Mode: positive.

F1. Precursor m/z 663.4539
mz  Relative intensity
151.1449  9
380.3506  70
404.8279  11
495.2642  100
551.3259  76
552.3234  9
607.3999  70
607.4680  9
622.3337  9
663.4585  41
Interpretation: Tentatively Tris(2,4-di-tert-butylphenyl)phosphate, CC(C)(C)c1ccc(OP(=O)(Oc2ccc(C(C)(C)C)cc2C(C)(C)C)Oc2ccc(C(C)(C)C)cc2C(C)(C)C)c(C(C)(C)C)c1 or a related isomer (C42H63O4P, [M+H]+). Confidence 0.58. Elutes at 6.7 min.
Peaks: 495.2642 = C30H40O4P+; 551.3259 = C34H48O4P+; 663.4585 = C42H64O4P+ (precursor)
Possible structures for C42H63O4P [M+H]+ (probability): Tris(2,4-di-tert-butylphenyl)phosphate, CC(C)(C)c1ccc(OP(=O)(Oc2ccc(C(C)(C)C)cc2C(C)(C)C)Oc2ccc(C(C)(C)C)cc2C(C)(C)C)c(C(C)(C)C)c1 (0.43); tris(2,5-ditert-butylphenyl) phosphate, CC(C)(C)c1ccc(C(C)(C)C)c(OP(=O)(Oc2cc(C(C)(C)C)ccc2C(C)(C)C)Oc2cc(C(C)(C)C)ccc2C(C)(C)C)c1 (0.03); none of these (0.54)

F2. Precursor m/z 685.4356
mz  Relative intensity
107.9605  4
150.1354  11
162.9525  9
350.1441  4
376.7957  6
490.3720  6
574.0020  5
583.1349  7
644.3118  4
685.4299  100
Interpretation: The ion is C42H63NaO4P+. Another ion of the same compound would help confirm this. Elutes at 6.7 min.

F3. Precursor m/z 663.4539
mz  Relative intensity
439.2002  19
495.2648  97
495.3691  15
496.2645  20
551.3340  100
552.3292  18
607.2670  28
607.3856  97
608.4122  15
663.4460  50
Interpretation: The ion is C42H64O4P+. Confidence 1.00. Elutes at 6.8 min.
Peaks: 439.2002 = C26H32O4P+; 495.2648 = C30H40O4P+; 607.3856 = C38H56O4P+; 663.4460 = C42H64O4P+ (precursor)

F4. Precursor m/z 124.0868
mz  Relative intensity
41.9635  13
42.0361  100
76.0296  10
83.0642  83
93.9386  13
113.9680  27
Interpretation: Best ion formula, uncertain: C6H10N3+. Some main peaks are unassigned, so the spectrum may be mixed. Elutes at 7.3 min.

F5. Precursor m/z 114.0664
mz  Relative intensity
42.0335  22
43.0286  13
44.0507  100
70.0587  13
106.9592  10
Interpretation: Tentatively Creatinine, CN1CC(=O)NC1=N or a related isomer (C4H7N3O, [M+H]+). Confidence 0.69. Elutes at 7.3 min.
Peaks: 42.0335 = C2H4N+; 44.0507 = C2H6N+
Possible structures for C4H7N3O [M+H]+ (probability): Creatinine, CN1CC(=O)NC1=N (0.34); none of these (0.66)

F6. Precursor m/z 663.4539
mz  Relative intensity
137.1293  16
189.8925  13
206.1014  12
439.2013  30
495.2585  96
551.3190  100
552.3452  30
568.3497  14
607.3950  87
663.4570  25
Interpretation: The ion is C42H64O4P+. This scan alone may not settle the call. Some main peaks are unassigned, so the spectrum may be mixed. Elutes at 7.3 min.

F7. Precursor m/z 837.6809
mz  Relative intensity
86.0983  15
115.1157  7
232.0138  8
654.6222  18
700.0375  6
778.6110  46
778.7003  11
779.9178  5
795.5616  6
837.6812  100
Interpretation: Best ion formula, uncertain: C47H95N2NaO6P+. Confidence 0.61. Elutes at 7.6 min.
Peaks: 778.6110 = C44H86NNaO6P+; 837.6812 = C47H95N2NaO6P+ (precursor)

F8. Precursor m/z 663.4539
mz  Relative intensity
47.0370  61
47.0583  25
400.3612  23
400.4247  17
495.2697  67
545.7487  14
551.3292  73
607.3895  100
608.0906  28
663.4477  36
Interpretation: [M+H]+ of C42H63O4P; best candidate, uncertain: Tris(2,4-di-tert-butylphenyl)phosphate, CC(C)(C)c1ccc(OP(=O)(Oc2ccc(C(C)(C)C)cc2C(C)(C)C)Oc2ccc(C(C)(C)C)cc2C(C)(C)C)c(C(C)(C)C)c1. Elutes at 7.6 min.

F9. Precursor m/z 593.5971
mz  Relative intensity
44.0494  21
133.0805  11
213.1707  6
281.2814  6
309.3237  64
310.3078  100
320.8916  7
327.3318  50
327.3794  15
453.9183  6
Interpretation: C38H77N2O2+; most likely C38H76N2O2 as [M+H]+. No structure assigned. Confidence 0.84. Elutes at 7.7 min.
Peaks: 44.0494 = C2H6N+; 281.2814 = C19H37O+; 309.3237 = C20H41N2+; 310.3078 = C20H40NO+
Possible structures for C38H76N2O2 [M+H]+ (probability): CCCCCCCCCCCCCCCCCC(=O)NCCNC(=O)CCCCCCCCCCCCCCCCC (0.38); none of these (0.62)

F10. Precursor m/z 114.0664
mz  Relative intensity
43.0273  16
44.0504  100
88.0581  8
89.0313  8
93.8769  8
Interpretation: [M+H]+ of C4H7N3O; best candidate, uncertain: Creatinine, CN1CC(=O)NC1=N. Confidence 0.66. Elutes at 7.7 min.
Peaks: 44.0504 = C2H6N+
Possible structures for C4H7N3O [M+H]+ (probability): Creatinine, CN1CC(=O)NC1=N (0.66); none of these (0.34)

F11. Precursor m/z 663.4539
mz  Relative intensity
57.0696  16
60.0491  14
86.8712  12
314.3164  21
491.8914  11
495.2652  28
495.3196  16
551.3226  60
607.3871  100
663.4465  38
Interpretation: C42H64O4P+; most likely C42H63O4P as [M+H]+. No structure assigned. Likely class: Organic phosphoric acids and derivatives. Confidence 0.83. Elutes at 7.7 min.
Peaks: 57.0696 = C4H9+; 495.2652 = C30H40O4P+; 551.3226 = C34H48O4P+; 607.3871 = C38H56O4P+; 663.4465 = C42H64O4P+ (precursor)
Possible structures for C42H63O4P [M+H]+ (probability): Tris(2,4-di-tert-butylphenyl)phosphate, CC(C)(C)c1ccc(OP(=O)(Oc2ccc(C(C)(C)C)cc2C(C)(C)C)Oc2ccc(C(C)(C)C)cc2C(C)(C)C)c(C(C)(C)C)c1 (0.33); none of these (0.67)

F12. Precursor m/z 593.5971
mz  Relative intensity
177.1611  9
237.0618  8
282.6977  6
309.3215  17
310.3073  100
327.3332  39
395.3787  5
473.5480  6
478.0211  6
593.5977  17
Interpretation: C38H77N2O2+; most likely C38H76N2O2 as [M+H]+. No structure assigned. Confidence 0.75. Elutes at 7.8 min.
Peaks: 310.3073 = C20H40NO+; 327.3332 = C20H43N2O+; 593.5977 = C38H77N2O2+ (precursor)
Possible structures for C38H76N2O2 [M+H]+ (probability): CCCCCCCCCCCCCCCCCC(=O)NCCNC(=O)CCCCCCCCCCCCCCCCC (0.38); CC(C)CCCCCCCCCCCCCCC(=O)NCCNC(=O)CCCCCCCCCCCCCCC(C)C (0.15); none of these (0.47)

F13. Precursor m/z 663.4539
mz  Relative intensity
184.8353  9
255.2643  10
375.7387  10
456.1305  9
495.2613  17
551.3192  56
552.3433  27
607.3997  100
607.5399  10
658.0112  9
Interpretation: Best ion formula, uncertain: C42H64O4P+. This scan alone may not settle the call. Some main peaks are unassigned, so the spectrum may be mixed. Elutes at 8.0 min.

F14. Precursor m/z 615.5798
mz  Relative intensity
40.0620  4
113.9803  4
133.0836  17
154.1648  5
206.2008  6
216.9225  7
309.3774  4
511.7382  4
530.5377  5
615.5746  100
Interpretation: Best ion formula, uncertain: C38H76N2NaO2+. Another ion of the same compound would help confirm this. Elutes at 8.0 min.

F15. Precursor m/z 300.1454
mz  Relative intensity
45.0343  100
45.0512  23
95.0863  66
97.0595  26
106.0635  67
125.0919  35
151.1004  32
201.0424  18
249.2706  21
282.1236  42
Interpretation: By mass alone: 95.0863 C7H11+, 45.0343 C2H5O+. Candidate ion formulas, none certain: C14H23ClN3O2+ (47% of fragment height). Elutes at 8.0 min.

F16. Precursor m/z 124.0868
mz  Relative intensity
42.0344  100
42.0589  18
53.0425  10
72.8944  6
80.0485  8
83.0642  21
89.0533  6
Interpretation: Likely 3,3'-Iminobispropanenitrile, N#CCCNCCC#N (C6H9N3, [M+H]+). This scan alone may not settle the call. Confidence 0.83. Elutes at 8.1 min.
Peaks: 42.0344 = C2H4N+; 80.0485 = C5H6N+
Possible structures for C6H9N3 [M+H]+ (probability): 3,3'-Iminobispropanenitrile, N#CCCNCCC#N (0.83); 2,5-dimethylpyrimidin-4-amine, Cc1ncc(C)c(N)n1 (0.04); none of these (0.13)

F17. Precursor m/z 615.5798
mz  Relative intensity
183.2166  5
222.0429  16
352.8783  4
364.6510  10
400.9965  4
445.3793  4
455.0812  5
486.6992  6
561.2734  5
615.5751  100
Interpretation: Best ion formula, uncertain: C38H76N2NaO2+. Another ion of the same compound would help confirm this. Elutes at 8.2 min.

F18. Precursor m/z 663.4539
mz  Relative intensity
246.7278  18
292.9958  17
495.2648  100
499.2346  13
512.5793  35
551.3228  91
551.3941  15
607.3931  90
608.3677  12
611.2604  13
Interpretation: Tentatively Tris(2,4-di-tert-butylphenyl)phosphate, CC(C)(C)c1ccc(OP(=O)(Oc2ccc(C(C)(C)C)cc2C(C)(C)C)Oc2ccc(C(C)(C)C)cc2C(C)(C)C)c(C(C)(C)C)c1 or a related isomer (C42H63O4P, [M+H]+). Likely class: Organic phosphoric acids and derivatives. Confidence 0.63. Elutes at 8.2 min.
Peaks: 495.2648 = C30H40O4P+; 551.3228 = C34H48O4P+; 607.3931 = C38H56O4P+
Possible structures for C42H63O4P [M+H]+ (probability): Tris(2,4-di-tert-butylphenyl)phosphate, CC(C)(C)c1ccc(OP(=O)(Oc2ccc(C(C)(C)C)cc2C(C)(C)C)Oc2ccc(C(C)(C)C)cc2C(C)(C)C)c(C(C)(C)C)c1 (0.43); tris(2,5-ditert-butylphenyl) phosphate, CC(C)(C)c1ccc(C(C)(C)C)c(OP(=O)(Oc2cc(C(C)(C)C)ccc2C(C)(C)C)Oc2cc(C(C)(C)C)ccc2C(C)(C)C)c1 (0.04); none of these (0.53)

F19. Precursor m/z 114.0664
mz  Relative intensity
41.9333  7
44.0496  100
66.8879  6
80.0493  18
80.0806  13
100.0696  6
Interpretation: [M+H]+ of C4H7N3O; best candidate, uncertain: Creatinine, CN1CC(=O)NC1=N. Confidence 0.53. Elutes at 8.2 min.
Peaks: 44.0496 = C2H6N+
Possible structures for C4H7N3O [M+H]+ (probability): Creatinine, CN1CC(=O)NC1=N (0.53); none of these (0.47)

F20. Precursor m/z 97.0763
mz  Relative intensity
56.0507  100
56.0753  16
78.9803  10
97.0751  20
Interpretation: The ion is C5H9N2+. This scan alone may not settle the call. Elutes at 8.4 min.

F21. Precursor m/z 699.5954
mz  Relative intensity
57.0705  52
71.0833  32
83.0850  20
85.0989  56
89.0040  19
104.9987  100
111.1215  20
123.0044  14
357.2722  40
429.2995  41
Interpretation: By mass alone: 83.0850 C6H11+, 57.0705 C4H9+. Elutes at 8.5 min.

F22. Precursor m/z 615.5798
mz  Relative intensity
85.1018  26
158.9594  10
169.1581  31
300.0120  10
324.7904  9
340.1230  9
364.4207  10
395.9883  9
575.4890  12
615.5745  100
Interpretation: Best ion formula, uncertain: C38H76N2NaO2+. Another ion of the same compound would help confirm this. Elutes at 8.6 min.

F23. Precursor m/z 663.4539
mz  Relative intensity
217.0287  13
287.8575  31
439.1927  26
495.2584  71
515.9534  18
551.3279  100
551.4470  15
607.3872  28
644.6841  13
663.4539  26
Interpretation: C42H64O4P+; most likely C42H63O4P as [M+H]+. No structure assigned. Elutes at 8.7 min.

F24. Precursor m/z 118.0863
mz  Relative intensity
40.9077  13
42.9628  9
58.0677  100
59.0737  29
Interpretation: The ion is C5H12NO2+. Some main peaks are unassigned, so the spectrum may be mixed. Elutes at 8.8 min.

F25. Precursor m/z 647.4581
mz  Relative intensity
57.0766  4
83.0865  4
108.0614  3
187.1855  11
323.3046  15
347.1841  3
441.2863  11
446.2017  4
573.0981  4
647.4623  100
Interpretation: By mass alone: 83.0865 C6H11+. Elutes at 9.2 min.

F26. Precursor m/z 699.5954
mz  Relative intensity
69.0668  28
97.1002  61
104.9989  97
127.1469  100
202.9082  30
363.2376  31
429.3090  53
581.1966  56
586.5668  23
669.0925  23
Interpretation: By mass alone: 127.1469 C9H19+, 97.1002 C7H13+. Elutes at 9.3 min.

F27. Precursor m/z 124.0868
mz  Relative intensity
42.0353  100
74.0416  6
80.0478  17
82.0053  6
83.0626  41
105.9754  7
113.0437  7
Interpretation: The ion is C6H10N3+. This scan alone may not settle the call. Elutes at 9.4 min.

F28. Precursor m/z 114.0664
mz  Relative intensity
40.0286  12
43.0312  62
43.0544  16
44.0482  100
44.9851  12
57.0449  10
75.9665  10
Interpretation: Best ion formula, uncertain: C4H8N3O+. The call may need more than this one scan. Confidence 0.64. Elutes at 9.4 min.
Peaks: 43.0544 = C3H7+; 44.0482 = C2H6N+; 57.0449 = C2H5N2+
Possible structures for C4H7N3O [M+H]+ (probability): Creatinine, CN1CC(=O)NC1=N (0.38); none of these (0.62)

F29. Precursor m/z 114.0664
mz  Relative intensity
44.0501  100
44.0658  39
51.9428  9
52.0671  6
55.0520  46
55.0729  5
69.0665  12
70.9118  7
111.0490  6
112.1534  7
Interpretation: [M+H]+ of C4H7N3O; best candidate, uncertain: Creatinine, CN1CC(=O)NC1=N. This scan alone may not settle the call. Confidence 0.66. Elutes at 9.5 min.
Peaks: 44.0501 = C2H6N+
Possible structures for C4H7N3O [M+H]+ (probability): Creatinine, CN1CC(=O)NC1=N (0.66); none of these (0.34)

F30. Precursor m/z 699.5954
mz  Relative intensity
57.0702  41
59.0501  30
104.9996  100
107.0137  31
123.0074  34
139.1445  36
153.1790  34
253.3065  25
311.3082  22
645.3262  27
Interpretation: By mass alone: 59.0501 C3H7O+, 57.0702 C4H9+. Elutes at 9.6 min.

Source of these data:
Preparation in this study: Urine frozen at -80 C; analysed by Q-TOF LC-MS/MS in positive mode; pooled group samples injected at two volumes.
Run details: method: Q-TOF LC-MS/MS positive mode; run type: pooled QC
Title: Metabolomics Workbench ST000329 - GNPS - Minimal change disease and focal segmental sclerosis in urine
